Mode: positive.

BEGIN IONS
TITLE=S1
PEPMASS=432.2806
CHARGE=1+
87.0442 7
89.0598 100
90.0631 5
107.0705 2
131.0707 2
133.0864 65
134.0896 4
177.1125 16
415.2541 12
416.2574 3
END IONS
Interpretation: [M+NH4]+ of C18H38O10, probably Nonaethylene glycol, OCCOCCOCCOCCOCCOCCOCCOCCOCCO. Likely class: Organooxygen compounds. (p = 0.88). RT = 125 s.
Chance of each structure for C18H38O10 [M+NH4]+: Nonaethylene glycol, OCCOCCOCCOCCOCCOCCOCCOCCOCCO, p=0.88; something else, p=0.12

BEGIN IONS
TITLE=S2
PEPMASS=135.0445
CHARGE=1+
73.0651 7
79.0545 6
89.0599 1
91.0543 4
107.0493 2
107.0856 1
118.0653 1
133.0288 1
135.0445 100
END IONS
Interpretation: Composition C8H7O2+; not identified further. (p = 0.95). RT = 125 s.
Chance of each structure for C8H6O2 [M+H]+: Phthalide, O=C1OCc2ccccc21, p=0.34; Phthalaldehyde, O=Cc1ccccc1C=O, p=0.08; something else, p=0.58

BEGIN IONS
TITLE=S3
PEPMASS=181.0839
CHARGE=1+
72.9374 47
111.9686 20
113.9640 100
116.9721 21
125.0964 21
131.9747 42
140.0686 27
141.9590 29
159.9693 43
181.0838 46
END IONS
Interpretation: Likely inorganic or metal-containing ion. This scan alone may not settle the call. (p = 0.78). RT = 127 s

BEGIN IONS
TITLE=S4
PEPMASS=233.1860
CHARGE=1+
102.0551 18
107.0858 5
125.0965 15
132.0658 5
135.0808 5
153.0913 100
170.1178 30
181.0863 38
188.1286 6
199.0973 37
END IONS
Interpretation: Tentative composition C11H25N2O3+. This ion alone may not settle the call. Some main peaks are unassigned, so the spectrum may be mixed. RT = 127 s

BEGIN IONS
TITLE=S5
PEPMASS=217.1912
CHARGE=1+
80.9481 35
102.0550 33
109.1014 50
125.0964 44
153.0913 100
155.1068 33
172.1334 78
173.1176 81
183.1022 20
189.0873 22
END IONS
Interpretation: Neutral losses: C2H7N to 172.1334. By mass alone: 172.1334 C9H18NO2+, 109.1014 C8H13+, 102.0550 C4H8NO2+. RT = 128 s

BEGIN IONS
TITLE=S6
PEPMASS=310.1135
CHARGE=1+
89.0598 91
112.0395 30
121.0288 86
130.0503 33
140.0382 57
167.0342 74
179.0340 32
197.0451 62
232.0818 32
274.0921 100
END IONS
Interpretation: [M+H]+ of C11H19NO9; probably N-acetylneuraminate, CC(=O)NC1C(O)CC(O)(C(=O)O)OC1C(O)C(O)CO or a near isomer. Likely class: Organooxygen compounds. (p = 0.82). RT = 128 s.
Chance of each structure for C11H19NO9 [M+H]+: N-acetylneuraminate, CC(=O)NC1C(O)CC(O)(C(=O)O)OC1C(O)C(O)CO, p=0.35; Aceneuramic acid, CC(=O)NC(C(O)CC(=O)C(=O)O)C(O)C(O)C(O)CO, p=0.06; CC(=O)NC1C(O)CC(O)(C(=O)O)OC(CO)C(O)C1O, p=0.05; something else, p=0.54

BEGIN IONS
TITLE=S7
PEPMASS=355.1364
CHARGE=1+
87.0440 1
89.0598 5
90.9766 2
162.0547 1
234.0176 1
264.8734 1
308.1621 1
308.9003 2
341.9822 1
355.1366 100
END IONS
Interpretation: By mass alone: 89.0598 C4H9O2+, 87.0440 C4H7O2+. Often a marker: 89.0598 (polyethylene glycol unit); isomers are possible. RT = 129 s

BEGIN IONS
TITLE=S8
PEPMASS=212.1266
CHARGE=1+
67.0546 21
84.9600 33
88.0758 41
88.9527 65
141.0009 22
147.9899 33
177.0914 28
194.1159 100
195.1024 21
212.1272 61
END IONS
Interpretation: Neutral losses: H2O to 194.1159. By mass alone: 88.0758 C4H10NO+, 67.0546 C5H7+. RT = 129 s

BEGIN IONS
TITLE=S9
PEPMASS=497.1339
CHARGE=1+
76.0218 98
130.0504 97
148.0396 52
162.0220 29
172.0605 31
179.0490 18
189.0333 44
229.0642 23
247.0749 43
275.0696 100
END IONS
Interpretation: Likely formula C20H24N4O9S ([M+H]+, ion C20H25N4O9S+). Likely class: Carboxylic acids and derivatives. (p = 0.78). RT = 130 s.
Chance of each structure for C20H24N4O9S [M+H]+: CC(=O)NC(CCC(=O)NC(CSC(=O)c1ccccc1NC=O)C(=O)NCC(=O)O)C(=O)O (in silico), p=0.10; something else, p=0.90

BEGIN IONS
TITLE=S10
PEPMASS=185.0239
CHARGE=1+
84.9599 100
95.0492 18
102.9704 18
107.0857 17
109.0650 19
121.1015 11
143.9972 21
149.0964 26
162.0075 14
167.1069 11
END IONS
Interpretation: Likely inorganic or metal-containing ion. This scan alone may not settle the call. (p = 0.78). RT = 131 s

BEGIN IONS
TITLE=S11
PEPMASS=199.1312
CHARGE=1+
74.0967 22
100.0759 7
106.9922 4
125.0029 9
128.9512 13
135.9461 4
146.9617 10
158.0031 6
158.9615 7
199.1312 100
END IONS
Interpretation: By mass alone: 74.0967 C4H12N+. RT = 131 s

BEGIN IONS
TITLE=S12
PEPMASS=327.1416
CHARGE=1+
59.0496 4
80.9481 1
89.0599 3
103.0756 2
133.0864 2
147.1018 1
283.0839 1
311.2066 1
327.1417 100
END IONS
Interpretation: Formula candidates: C14H24NaO7+, score 0.44. By mass alone: 147.1018 C7H15O3+, 133.0864 C6H13O3+, 103.0756 C5H11O2+, 89.0599 C4H9O2+, 59.0496 C3H7O+. Often a marker: 133.0864 (polyethylene glycol unit), 89.0599 (polyethylene glycol unit); isomers are possible. RT = 131 s

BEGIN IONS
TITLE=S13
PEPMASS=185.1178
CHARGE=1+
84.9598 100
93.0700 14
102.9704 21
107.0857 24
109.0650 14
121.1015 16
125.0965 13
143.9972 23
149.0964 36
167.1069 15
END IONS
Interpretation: Likely formula C10H16O3 ([M+H]+, ion C10H17O3+). Some main peaks are unassigned, so the spectrum may be mixed. RT = 132 s

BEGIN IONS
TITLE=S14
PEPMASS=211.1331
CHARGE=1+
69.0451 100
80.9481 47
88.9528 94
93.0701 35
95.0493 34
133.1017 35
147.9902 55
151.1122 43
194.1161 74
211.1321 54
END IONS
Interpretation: Composition C12H19O3+; not identified further. (p = 0.98). RT = 133 s

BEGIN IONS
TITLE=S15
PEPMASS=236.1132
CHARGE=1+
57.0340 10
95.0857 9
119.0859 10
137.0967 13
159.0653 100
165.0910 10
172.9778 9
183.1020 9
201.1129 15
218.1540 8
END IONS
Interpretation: [M+NH4]+ of C9H14O6; best candidate, uncertain: triacetin, CC(=O)OCC(COC(C)=O)OC(C)=O. (p = 0.58). RT = 134 s.
Chance of each structure for C9H14O6 [M+NH4]+: triacetin, CC(=O)OCC(COC(C)=O)OC(C)=O, p=0.58; something else, p=0.42

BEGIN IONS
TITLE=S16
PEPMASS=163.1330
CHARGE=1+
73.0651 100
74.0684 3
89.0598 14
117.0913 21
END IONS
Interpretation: [M+H]+ of C8H18O3, probably Diethylene glycol diethyl ether, CCOCCOCCOCC. Likely class: Organooxygen compounds. (p = 0.79). RT = 135 s.
Chance of each structure for C8H18O3 [M+H]+: Diethylene glycol diethyl ether, CCOCCOCCOCC, p=0.79; something else, p=0.21

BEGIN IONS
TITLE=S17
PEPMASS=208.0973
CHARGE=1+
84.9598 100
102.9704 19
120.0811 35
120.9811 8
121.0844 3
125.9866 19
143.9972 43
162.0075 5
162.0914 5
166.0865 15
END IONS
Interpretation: N-acetylphenylalanine, CC(=O)NC(Cc1ccccc1)C(=O)O; C11H13NO3, [M+H]+. No standard was run. Some main peaks are unassigned, so the spectrum may be mixed. RT = 136 s

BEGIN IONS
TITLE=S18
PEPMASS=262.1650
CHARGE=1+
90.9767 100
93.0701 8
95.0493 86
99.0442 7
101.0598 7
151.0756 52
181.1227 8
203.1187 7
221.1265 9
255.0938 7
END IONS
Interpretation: Tentative composition C12H24NO5+. The call may need more than this one scan. (p = 0.65). RT = 136 s

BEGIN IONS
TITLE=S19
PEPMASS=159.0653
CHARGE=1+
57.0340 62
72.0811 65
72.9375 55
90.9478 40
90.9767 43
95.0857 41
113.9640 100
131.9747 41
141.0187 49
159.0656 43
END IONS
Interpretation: Tentative composition C7H11O4+. This scan alone may not settle the call. Some main peaks are unassigned, so the spectrum may be mixed. RT = 137 s

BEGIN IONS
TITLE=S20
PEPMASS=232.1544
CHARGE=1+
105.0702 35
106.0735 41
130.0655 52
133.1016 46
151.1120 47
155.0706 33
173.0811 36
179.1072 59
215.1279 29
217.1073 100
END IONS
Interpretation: Composition C11H22NO4+; not identified further. (p = 0.99). RT = 138 s

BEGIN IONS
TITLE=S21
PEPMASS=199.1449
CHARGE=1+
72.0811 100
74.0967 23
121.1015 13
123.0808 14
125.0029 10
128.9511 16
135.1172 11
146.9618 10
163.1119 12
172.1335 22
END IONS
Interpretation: Likely formula C10H18N2O2 ([M+H]+, ion C10H19N2O2+). (p = 0.83). RT = 138 s

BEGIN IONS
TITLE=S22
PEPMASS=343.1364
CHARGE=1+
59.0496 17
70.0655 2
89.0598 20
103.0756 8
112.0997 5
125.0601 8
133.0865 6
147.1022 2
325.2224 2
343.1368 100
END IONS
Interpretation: By mass alone: 133.0865 C6H13O3+, 125.0601 C7H9O2+, 103.0756 C5H11O2+, 89.0598 C4H9O2+, 59.0496 C3H7O+. Often a marker: 133.0865 (polyethylene glycol unit), 89.0598 (polyethylene glycol unit); isomers are possible. RT = 139 s

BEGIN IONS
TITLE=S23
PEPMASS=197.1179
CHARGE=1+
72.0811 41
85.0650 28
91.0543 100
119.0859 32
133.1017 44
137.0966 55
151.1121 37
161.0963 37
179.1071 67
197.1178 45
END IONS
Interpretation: Likely formula C11H16O3 ([M+H]+, ion C11H17O3+). (p = 0.70). RT = 140 s

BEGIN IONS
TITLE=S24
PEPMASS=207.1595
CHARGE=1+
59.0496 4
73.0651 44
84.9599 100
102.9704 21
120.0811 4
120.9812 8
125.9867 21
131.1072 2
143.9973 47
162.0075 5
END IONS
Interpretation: Likely formula C10H22O4 ([M+H]+, ion C10H23O4+). Some main peaks are unassigned, so the spectrum may be mixed. RT = 140 s

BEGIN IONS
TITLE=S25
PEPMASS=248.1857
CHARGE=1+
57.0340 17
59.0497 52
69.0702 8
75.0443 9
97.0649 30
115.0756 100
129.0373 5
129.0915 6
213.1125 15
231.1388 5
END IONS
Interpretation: Likely formula C12H22O4 ([M+NH4]+, ion C12H26NO4+). (p = 0.90). RT = 141 s

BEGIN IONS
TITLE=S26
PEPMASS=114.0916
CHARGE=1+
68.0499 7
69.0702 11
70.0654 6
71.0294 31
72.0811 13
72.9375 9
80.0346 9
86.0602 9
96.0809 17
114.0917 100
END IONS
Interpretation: Likely formula C6H11NO ([M+H]+, ion C6H12NO+). (p = 0.76). RT = 141 s

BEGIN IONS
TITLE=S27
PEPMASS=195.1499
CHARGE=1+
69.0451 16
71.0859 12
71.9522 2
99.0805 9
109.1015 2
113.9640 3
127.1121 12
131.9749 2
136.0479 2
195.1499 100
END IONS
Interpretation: Tentative composition C11H19N2O+. Likely class: Azoles. (p = 0.87). RT = 142 s

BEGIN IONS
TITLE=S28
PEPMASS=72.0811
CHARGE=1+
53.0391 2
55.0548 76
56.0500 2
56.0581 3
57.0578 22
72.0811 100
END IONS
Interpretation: Composition C4H10N+; not identified further. (p = 1.00). RT = 142 s

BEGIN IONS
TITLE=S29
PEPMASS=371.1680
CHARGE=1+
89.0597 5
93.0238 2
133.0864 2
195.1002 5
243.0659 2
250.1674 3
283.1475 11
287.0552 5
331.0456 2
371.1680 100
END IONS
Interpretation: Tentative composition C16H28NaO8+. This scan alone may not settle the call. RT = 143 s

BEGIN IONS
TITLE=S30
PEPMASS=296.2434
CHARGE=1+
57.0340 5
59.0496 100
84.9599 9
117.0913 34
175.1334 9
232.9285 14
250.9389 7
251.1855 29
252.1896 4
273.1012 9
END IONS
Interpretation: Likely formula C14H30O5 ([M+NH4]+, ion C14H34NO5+). (p = 0.74). RT = 143 s.
Chance of each structure for C14H30O5 [M+NH4]+: CCOCC(C)OCC(C)OCC(C)OCC(C)O, p=0.39; 2-[2-[2-(2-ethoxypropoxy)propoxy]propoxy]propan-1-ol, CCOC(C)COC(C)COC(C)COC(C)CO, p=0.23; something else, p=0.38

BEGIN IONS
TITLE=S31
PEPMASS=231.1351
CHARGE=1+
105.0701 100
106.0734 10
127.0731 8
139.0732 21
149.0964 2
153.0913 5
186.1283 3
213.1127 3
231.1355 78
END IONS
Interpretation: [M+H]+ of C11H14N6; best candidate, uncertain: 2-N-[(2-methylphenyl)methyl]-1,3,5-triazine-2,4,6-triamine, Cc1ccccc1CNc1nc(N)nc(N)n1. Likely class: Benzene and substituted derivatives. (p = 0.50). RT = 143 s.
Chance of each structure for C11H14N6 [M+H]+: 2-N-[(2-methylphenyl)methyl]-1,3,5-triazine-2,4,6-triamine, Cc1ccccc1CNc1nc(N)nc(N)n1, p=0.50; 2-N-[(4-methylphenyl)methyl]-1,3,5-triazine-2,4,6-triamine, Cc1ccc(CNc2nc(N)nc(N)n2)cc1, p=0.04; something else, p=0.46

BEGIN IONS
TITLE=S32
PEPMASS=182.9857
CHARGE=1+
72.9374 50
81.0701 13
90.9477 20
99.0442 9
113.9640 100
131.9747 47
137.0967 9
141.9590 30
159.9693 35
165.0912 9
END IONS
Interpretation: Likely inorganic or metal-containing ion. This scan alone may not settle the call. (p = 0.78). RT = 144 s

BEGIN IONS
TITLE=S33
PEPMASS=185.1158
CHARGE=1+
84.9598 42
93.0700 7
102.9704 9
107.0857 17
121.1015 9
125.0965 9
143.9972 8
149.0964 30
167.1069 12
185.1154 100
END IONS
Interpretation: By mass alone: 125.0965 C8H13O+, 121.1015 C9H13+, 107.0857 C8H11+, 93.0700 C7H9+. RT = 145 s

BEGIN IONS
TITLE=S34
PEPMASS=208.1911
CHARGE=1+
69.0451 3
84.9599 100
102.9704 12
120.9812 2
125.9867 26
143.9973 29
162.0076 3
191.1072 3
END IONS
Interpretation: Tentative composition C10H26NO3+. The call may need more than this one scan. Some main peaks are unassigned, so the spectrum may be mixed. RT = 147 s

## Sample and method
Sample origin: Mus musculus
Instrument: Q Exactive
This injection: time: 10 weeks; material: blood plasma
Title: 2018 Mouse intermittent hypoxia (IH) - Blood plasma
Tags: intermittent hypoxia, Blood plasma
